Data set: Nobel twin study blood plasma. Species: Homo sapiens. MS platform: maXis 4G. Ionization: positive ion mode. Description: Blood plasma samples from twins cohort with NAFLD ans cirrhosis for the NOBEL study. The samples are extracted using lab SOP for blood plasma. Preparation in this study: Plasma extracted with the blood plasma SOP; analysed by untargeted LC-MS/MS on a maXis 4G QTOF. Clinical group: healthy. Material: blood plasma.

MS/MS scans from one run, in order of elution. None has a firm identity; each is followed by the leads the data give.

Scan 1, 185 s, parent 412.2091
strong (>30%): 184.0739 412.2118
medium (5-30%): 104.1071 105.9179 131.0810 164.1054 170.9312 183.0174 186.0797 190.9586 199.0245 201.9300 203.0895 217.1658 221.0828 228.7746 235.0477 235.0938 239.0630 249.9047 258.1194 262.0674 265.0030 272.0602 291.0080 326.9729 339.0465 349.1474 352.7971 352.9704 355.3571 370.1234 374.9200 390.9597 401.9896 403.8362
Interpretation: Ion formula probably C17H35NO8P+. This scan alone may not settle the call.

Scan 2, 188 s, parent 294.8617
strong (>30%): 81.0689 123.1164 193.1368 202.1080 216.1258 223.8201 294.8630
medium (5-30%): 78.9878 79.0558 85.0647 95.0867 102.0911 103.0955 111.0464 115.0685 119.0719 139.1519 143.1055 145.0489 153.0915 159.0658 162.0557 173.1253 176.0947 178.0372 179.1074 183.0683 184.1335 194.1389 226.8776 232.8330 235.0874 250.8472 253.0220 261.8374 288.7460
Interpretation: Low-mass fragments fit 85.0647 C5H9O+. Formula: undetermined. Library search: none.

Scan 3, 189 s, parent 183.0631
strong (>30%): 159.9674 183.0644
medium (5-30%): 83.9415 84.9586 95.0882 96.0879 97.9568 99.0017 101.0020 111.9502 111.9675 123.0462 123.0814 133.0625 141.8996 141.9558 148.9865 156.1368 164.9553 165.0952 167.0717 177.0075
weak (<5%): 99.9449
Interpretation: Likely inorganic or metal-containing ion. This scan alone may not settle the call.

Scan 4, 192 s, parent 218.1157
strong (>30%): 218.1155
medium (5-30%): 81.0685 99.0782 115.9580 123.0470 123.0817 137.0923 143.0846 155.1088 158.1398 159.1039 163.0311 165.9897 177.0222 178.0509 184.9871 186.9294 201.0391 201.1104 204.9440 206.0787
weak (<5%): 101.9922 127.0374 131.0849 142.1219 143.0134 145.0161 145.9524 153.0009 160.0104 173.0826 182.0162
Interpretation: Ion formula probably C11H17NNaO2+. Another ion of the same compound would help confirm this.

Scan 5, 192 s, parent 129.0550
strong (>30%): 101.0600 [C5H9O2+ (CO lost)]
medium (5-30%): 83.0884 86.0609 110.0538 110.9755 112.0108 112.9948 114.0270 119.9561 129.0568
Interpretation: C6H9O3+; most likely C6H8O3 as [M+H]+. No structure assigned. This scan alone may not settle the call.
Structure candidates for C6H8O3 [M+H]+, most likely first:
- Furaneol, CC1=C(O)C(=O)C(C)O1 0.32
- 4,4-dimethyl-5-methylidenedioxolan-3-one, C=C1OOC(=O)C1(C)C 0.11
- not listed 0.57

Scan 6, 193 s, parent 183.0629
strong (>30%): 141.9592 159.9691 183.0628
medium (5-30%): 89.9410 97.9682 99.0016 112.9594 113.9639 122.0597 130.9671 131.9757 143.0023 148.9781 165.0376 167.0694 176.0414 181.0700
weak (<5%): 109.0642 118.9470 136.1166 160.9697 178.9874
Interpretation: Likely inorganic or metal-containing ion.

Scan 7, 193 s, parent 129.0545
strong (>30%): 101.0600 [C5H9O2+ (CO lost)] 129.0544 [C6H9O3+ precursor]
medium (5-30%): 83.0850 92.0176 100.0779 102.0597
Interpretation: C6H9O3+; most likely C6H8O3 as [M+H]+. No structure assigned.
Structure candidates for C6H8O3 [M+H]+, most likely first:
- Furaneol, CC1=C(O)C(=O)C(C)O1 0.36
- 4,4-dimethyl-5-methylidenedioxolan-3-one, C=C1OOC(=O)C1(C)C 0.12
- not listed 0.52

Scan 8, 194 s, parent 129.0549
strong (>30%): 101.0597 [C5H9O2+ (CO lost)]
medium (5-30%): 82.0506 83.0852 84.9574 105.0210 106.0186 110.0076 110.9854 111.0804 111.9695 112.0023 119.0158
Interpretation: The ion is C6H9O3+. This scan alone may not settle the call.
Structure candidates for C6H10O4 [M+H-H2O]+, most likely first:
- Monomethyl glutaric acid, COC(=O)CCCC(=O)O 0.28
- adipic acid, O=C(O)CCCCC(=O)O 0.08
- 2-Methylglutaric acid, CC(CCC(=O)O)C(=O)O 0.03
- not listed 0.61
